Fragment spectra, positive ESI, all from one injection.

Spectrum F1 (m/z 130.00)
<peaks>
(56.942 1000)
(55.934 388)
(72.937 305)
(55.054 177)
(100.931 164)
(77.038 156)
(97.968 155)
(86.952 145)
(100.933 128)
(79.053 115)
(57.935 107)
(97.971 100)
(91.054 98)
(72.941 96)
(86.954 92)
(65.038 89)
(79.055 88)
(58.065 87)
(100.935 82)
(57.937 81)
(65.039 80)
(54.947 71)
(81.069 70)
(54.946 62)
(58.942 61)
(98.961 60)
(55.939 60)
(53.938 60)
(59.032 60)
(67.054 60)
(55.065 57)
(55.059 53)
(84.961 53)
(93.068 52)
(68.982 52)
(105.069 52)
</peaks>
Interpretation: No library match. No confident formula. Observed at 16.1 min.

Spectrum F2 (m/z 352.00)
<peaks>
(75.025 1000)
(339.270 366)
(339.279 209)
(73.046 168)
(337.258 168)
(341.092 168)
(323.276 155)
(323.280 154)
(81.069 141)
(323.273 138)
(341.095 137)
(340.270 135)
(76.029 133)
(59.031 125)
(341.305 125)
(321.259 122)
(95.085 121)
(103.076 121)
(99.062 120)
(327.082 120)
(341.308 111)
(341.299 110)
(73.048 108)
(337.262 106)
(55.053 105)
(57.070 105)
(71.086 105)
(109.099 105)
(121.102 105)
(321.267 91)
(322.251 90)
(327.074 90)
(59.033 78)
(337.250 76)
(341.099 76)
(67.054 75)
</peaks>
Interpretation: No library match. No confident formula. By mass alone: 71.086 C5H11+, 67.054 C5H7+, 57.070 C4H9+. Observed at 16.1 min.

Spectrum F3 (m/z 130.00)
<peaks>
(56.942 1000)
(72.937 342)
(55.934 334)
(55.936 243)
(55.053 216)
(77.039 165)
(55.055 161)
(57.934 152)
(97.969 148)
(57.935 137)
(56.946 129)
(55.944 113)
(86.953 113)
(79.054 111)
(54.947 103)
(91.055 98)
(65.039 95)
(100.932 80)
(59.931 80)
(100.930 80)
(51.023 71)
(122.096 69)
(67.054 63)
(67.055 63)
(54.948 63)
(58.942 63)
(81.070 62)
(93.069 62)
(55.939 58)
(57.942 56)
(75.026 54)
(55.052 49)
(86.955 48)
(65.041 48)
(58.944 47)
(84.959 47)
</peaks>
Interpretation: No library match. No confident formula. Observed at 16.1 min.

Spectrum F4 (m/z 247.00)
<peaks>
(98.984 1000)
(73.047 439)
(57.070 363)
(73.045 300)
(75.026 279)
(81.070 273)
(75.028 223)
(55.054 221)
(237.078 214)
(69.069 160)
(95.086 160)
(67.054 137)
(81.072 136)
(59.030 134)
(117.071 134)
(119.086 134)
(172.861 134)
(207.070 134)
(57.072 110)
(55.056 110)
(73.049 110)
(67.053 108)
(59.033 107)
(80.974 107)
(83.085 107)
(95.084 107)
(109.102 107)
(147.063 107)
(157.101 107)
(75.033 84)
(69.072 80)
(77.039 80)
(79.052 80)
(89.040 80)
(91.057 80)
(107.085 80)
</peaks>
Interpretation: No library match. No confident formula. By mass alone: 67.054 C5H7+, 55.054 C4H7+. Observed at 16.1 min.

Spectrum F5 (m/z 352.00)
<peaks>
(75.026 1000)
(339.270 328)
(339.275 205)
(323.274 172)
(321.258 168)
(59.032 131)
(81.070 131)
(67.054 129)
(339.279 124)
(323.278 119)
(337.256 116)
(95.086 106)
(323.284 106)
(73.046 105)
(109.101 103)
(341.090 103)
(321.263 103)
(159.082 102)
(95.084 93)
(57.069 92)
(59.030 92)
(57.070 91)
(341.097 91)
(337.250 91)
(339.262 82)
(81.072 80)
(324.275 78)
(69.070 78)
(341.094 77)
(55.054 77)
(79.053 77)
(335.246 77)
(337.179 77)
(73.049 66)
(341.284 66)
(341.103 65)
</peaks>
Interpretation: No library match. No confident formula. By mass alone: 109.101 C8H13+, 95.086 C7H11+, 81.070 C6H9+, 69.070 C5H9+, 67.054 C5H7+, 57.070 C4H9+, 55.054 C4H7+. Observed at 16.1 min.

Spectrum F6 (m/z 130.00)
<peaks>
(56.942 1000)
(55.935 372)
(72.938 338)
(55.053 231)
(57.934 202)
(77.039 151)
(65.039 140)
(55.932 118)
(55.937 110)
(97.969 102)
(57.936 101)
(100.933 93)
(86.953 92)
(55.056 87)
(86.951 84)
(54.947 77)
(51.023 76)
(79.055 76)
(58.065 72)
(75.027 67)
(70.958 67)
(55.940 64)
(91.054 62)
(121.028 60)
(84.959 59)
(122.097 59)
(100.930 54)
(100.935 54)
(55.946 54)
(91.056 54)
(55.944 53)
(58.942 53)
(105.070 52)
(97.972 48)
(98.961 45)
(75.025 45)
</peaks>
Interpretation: Reads as inorganic or metal-containing ion. (p = 0.65). Observed at 16.2 min.

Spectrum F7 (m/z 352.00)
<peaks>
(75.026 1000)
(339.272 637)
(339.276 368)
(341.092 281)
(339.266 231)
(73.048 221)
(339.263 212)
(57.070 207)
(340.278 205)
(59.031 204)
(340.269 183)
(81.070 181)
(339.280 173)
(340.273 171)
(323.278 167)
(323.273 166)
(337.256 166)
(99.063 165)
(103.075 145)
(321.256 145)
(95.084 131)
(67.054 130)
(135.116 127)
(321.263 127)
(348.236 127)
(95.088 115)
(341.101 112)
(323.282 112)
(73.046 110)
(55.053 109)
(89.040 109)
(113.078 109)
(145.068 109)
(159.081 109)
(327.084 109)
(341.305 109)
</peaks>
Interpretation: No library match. No confident formula. By mass alone: 103.075 C5H11O2+, 81.070 C6H9+, 57.070 C4H9+. Observed at 16.2 min.

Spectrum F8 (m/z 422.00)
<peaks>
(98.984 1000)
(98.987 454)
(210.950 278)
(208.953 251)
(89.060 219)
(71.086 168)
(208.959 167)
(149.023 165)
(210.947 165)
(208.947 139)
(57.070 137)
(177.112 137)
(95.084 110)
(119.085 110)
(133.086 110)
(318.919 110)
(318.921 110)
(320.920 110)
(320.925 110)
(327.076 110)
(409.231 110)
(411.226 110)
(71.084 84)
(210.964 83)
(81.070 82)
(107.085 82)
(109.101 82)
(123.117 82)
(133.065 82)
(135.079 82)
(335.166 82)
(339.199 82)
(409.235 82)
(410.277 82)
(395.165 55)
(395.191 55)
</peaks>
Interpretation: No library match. No confident formula. By mass alone: 133.086 C6H13O3+, 133.065 C9H9O+, 123.117 C9H15+, 109.101 C8H13+, 107.085 C8H11+, 89.060 C4H9O2+, 81.070 C6H9+, 71.086 C5H11+, 57.070 C4H9+. Observed at 16.2 min.

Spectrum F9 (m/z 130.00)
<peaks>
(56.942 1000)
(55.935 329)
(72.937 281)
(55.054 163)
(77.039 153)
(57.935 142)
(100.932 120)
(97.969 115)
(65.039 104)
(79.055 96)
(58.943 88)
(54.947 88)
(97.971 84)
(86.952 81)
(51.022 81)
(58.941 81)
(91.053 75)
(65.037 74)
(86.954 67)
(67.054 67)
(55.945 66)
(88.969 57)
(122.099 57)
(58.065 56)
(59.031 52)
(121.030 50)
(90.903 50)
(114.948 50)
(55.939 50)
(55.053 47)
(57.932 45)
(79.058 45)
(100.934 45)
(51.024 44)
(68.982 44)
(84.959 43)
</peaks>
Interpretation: Reads as inorganic or metal-containing ion. (p = 0.65). Observed at 16.2 min.

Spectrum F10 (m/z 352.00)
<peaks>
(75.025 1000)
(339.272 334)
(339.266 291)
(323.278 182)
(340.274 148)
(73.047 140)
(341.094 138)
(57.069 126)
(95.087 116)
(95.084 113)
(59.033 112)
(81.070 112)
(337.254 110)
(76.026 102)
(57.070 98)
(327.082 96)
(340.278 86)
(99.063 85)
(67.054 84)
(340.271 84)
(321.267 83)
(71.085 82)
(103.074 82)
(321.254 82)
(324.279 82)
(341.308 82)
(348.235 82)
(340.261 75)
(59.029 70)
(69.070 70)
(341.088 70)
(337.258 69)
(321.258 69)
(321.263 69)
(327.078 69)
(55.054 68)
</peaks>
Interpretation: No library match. No confident formula. By mass alone: 81.070 C6H9+, 69.070 C5H9+, 67.054 C5H7+, 57.070 C4H9+, 55.054 C4H7+. Observed at 16.2 min.

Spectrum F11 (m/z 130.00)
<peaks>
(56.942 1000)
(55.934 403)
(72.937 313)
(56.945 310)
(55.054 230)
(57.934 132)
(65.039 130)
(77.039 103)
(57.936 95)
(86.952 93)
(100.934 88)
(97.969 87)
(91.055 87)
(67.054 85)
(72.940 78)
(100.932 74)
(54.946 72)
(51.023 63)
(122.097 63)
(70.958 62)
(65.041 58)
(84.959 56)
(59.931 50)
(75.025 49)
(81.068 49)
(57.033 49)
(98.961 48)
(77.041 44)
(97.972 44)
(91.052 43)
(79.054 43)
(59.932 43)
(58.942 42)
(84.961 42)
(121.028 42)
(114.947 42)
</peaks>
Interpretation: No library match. No confident formula. Observed at 16.2 min.

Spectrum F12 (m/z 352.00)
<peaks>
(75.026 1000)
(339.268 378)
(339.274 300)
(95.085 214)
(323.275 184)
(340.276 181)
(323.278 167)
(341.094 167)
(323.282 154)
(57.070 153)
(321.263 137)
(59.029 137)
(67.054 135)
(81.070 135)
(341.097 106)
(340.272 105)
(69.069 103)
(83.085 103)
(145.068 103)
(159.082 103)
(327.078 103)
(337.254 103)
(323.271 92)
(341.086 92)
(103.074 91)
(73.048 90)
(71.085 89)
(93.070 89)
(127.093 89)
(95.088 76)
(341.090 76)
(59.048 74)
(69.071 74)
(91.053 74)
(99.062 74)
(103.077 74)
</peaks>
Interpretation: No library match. No confident formula. By mass alone: 93.070 C7H9+, 81.070 C6H9+, 57.070 C4H9+. Observed at 16.2 min.

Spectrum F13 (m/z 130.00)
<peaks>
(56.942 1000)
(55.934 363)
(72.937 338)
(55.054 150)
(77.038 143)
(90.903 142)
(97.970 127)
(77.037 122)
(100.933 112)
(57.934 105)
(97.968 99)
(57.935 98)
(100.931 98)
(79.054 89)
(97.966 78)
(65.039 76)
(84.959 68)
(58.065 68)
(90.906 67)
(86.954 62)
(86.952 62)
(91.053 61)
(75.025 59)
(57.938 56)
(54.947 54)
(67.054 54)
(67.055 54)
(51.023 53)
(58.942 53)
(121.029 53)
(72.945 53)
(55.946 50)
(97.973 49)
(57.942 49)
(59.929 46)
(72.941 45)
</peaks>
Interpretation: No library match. No confident formula. Observed at 16.2 min.

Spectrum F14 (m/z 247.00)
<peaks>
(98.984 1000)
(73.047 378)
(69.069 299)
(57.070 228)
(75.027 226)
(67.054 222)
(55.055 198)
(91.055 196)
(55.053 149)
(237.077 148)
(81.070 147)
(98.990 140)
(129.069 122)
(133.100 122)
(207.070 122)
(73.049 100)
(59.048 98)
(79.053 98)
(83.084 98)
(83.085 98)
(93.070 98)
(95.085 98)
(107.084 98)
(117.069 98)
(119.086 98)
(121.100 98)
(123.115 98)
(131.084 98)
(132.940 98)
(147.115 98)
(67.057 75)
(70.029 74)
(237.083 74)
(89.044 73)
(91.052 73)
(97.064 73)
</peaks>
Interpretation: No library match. No confident formula. Observed at 16.2 min.

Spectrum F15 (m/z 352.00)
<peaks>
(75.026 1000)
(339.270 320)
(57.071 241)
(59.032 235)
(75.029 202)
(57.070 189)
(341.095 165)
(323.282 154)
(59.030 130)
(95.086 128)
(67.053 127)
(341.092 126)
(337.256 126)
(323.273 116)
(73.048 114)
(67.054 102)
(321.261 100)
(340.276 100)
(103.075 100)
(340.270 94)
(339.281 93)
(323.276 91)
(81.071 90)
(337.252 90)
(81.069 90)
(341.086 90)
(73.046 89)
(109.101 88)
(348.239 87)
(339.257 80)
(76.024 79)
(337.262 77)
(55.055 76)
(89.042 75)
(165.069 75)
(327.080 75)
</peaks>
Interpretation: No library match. No confident formula. By mass alone: 109.101 C8H13+, 103.075 C5H11O2+, 95.086 C7H11+, 67.054 C5H7+, 57.070 C4H9+. Observed at 16.2 min.

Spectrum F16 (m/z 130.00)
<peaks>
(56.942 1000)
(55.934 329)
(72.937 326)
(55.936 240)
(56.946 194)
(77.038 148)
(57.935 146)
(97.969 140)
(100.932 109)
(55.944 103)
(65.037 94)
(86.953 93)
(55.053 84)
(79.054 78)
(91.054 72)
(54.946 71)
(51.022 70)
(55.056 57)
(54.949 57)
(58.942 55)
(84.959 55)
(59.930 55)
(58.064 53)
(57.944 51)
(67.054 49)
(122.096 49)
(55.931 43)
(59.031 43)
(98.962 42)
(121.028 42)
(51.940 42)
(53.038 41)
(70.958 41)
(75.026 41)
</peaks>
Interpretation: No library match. No confident formula. Observed at 16.2 min.

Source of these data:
Run type: blank
Method: in-house method, reversed-phase LC-HRMS
Keywords: Network
